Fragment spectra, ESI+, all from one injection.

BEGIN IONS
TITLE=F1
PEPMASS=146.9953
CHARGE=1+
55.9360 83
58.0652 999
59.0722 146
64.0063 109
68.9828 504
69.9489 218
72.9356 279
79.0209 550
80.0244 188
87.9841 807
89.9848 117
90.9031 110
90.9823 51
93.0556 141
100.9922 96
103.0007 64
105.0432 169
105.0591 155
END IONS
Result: Reads as inorganic or metal-containing ion. A better scan would help confirm this. Observed at 0.7 min.

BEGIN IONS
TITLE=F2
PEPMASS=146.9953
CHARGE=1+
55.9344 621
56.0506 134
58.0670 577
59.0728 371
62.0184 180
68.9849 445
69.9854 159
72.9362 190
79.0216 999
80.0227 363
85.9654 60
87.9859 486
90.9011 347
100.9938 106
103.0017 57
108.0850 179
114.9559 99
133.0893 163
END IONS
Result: Reads as inorganic or metal-containing ion. A better scan would help confirm this. Observed at 0.7 min.

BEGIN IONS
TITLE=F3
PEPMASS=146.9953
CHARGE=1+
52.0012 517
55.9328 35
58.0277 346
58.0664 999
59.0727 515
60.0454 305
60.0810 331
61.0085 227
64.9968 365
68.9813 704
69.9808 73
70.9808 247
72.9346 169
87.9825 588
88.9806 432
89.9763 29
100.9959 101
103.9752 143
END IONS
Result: Reads as inorganic or metal-containing ion. A better scan would help confirm this. Observed at 0.8 min.

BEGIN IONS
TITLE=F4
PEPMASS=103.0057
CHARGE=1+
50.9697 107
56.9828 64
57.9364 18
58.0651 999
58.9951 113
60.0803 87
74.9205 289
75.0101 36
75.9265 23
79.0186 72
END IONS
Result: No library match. No formula scored well. Observed at 0.8 min.

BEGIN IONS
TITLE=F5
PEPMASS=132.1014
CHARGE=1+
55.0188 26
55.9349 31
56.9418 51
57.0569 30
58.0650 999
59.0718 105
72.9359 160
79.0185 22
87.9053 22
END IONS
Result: Ion C6H14NO2+, likely [M+H]+ of C6H13NO2; structure open. Class: Carboxylic acids and derivatives. Observed at 0.8 min.

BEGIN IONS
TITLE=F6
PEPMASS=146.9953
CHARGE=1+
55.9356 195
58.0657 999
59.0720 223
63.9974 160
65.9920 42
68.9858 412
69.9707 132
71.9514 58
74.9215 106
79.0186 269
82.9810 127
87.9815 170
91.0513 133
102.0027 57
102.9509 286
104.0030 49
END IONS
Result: Reads as inorganic or metal-containing ion. A better scan would help confirm this. Observed at 0.8 min.

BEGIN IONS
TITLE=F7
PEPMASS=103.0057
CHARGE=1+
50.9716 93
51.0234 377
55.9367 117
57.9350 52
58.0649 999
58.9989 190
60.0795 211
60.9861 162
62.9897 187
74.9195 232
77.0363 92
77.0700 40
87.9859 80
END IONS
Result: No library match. No formula scored well. Observed at 0.8 min.

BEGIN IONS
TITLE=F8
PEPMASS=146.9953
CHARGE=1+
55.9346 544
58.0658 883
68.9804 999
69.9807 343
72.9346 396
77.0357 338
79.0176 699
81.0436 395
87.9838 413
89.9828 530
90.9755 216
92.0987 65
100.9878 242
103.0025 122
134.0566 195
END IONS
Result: Reads as inorganic or metal-containing ion. Observed at 0.8 min.

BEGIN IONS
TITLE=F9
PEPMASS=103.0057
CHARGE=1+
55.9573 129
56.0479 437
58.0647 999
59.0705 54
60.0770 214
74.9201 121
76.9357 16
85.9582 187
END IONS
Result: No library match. No formula scored well. Observed at 0.8 min.

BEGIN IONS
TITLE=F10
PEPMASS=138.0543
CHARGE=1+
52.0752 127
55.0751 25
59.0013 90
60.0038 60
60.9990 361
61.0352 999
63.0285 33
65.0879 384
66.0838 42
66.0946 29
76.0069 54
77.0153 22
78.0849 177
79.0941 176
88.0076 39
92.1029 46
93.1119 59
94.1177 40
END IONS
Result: Ion formula C7H8NO2+; adduct and structure open. A better scan would help confirm this. Some main peaks are unassigned, so the spectrum may be mixed. Observed at 0.8 min.

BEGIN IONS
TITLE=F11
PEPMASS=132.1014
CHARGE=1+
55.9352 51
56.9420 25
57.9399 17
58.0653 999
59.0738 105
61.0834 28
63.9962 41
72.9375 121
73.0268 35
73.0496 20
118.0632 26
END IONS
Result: Ion C6H14NO2+, likely [M+H]+ of C6H13NO2; structure open. Class: Carboxylic acids and derivatives. Observed at 0.8 min.

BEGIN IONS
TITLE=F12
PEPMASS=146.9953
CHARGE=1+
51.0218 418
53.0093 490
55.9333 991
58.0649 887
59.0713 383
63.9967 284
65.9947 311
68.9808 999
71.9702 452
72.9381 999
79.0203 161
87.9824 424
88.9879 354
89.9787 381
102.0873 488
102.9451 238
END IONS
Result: Reads as inorganic or metal-containing ion. A better scan would help confirm this. Observed at 0.8 min.

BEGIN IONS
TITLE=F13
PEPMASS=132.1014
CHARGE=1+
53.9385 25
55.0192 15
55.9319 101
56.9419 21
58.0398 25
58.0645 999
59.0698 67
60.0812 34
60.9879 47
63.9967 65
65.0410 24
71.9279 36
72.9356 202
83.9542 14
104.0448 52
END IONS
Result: Ion C6H14NO2+, likely [M+H]+ of C6H13NO2; structure open. Class: Carboxylic acids and derivatives. Observed at 0.8 min.

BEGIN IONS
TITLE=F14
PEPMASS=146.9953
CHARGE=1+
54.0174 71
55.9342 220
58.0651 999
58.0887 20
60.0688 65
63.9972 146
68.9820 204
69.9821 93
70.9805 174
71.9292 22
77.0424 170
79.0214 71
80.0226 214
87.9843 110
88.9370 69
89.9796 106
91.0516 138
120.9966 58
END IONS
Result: Reads as inorganic or metal-containing ion. A better scan would help confirm this. Observed at 0.8 min.

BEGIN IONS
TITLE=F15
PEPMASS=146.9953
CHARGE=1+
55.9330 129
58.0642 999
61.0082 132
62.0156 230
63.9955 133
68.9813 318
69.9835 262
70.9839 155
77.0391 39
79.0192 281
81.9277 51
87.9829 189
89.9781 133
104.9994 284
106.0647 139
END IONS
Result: Reads as inorganic or metal-containing ion. A better scan would help confirm this. Observed at 0.8 min.

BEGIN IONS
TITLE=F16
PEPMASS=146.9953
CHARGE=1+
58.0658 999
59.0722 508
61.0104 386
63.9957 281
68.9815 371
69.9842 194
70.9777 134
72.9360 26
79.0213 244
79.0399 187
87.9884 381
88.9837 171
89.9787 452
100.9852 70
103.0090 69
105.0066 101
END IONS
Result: Reads as inorganic or metal-containing ion. A better scan would help confirm this. Observed at 0.8 min.

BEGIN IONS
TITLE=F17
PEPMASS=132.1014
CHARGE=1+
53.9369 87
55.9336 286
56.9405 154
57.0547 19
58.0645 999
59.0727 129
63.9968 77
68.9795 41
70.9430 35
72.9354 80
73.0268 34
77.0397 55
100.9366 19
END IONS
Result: Ion C6H14NO2+, likely [M+H]+ of C6H13NO2; structure open. Class: Carboxylic acids and derivatives. Observed at 0.8 min.

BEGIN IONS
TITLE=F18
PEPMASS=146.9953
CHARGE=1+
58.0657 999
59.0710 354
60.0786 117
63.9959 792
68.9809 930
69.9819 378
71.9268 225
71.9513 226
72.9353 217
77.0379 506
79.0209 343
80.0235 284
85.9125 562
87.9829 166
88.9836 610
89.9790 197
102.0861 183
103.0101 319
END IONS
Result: Reads as inorganic or metal-containing ion. A better scan would help confirm this. Observed at 0.8 min.

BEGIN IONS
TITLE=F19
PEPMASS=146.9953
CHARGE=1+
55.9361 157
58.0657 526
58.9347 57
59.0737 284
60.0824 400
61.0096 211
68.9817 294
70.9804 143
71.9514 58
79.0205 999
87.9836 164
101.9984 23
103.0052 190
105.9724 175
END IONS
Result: Reads as inorganic or metal-containing ion. A better scan would help confirm this. Observed at 0.8 min.

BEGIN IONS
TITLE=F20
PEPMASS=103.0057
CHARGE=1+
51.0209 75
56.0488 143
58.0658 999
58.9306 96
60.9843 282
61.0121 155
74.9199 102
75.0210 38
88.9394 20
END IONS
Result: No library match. No formula scored well. Observed at 0.8 min.

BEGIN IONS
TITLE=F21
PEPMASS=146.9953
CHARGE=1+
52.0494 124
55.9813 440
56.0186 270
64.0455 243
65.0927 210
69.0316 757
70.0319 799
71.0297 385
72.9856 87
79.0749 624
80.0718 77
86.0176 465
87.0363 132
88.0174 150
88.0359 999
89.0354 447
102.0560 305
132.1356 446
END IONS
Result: Tentative composition C4H4ClN2O2+. A better scan would help confirm this. Some main peaks are unassigned, so the spectrum may be mixed. Observed at 0.8 min.

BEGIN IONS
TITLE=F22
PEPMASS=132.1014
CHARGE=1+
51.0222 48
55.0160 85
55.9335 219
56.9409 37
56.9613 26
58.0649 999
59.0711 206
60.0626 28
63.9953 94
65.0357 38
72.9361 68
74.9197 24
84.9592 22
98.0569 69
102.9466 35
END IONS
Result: Ion C6H14NO2+, likely [M+H]+ of C6H13NO2; structure open. Class: Carboxylic acids and derivatives. Observed at 0.9 min.

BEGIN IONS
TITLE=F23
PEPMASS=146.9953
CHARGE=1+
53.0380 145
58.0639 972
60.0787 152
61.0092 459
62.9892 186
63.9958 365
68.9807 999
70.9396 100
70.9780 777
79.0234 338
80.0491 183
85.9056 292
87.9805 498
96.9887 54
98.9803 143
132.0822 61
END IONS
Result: Reads as inorganic or metal-containing ion. A better scan would help confirm this. Observed at 0.9 min.

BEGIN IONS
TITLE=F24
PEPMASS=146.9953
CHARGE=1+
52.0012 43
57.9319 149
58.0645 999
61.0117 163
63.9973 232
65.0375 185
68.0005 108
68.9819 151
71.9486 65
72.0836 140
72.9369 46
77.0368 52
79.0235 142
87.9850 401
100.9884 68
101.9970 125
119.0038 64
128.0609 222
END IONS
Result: Reads as inorganic or metal-containing ion. A better scan would help confirm this. Observed at 0.9 min.

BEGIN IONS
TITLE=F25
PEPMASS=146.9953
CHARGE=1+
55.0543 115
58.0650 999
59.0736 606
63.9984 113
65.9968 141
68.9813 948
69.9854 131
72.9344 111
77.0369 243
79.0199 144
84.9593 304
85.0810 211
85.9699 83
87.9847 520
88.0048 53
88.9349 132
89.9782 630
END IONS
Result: Reads as inorganic or metal-containing ion. A better scan would help confirm this. Observed at 0.9 min.

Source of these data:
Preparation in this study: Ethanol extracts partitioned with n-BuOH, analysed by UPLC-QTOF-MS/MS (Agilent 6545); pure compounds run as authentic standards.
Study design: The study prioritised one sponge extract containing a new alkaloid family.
Run details: method: UPLC-QTOF MS/MS, Agilent 6545; run type: standard
Project: Marine Specimens Lab
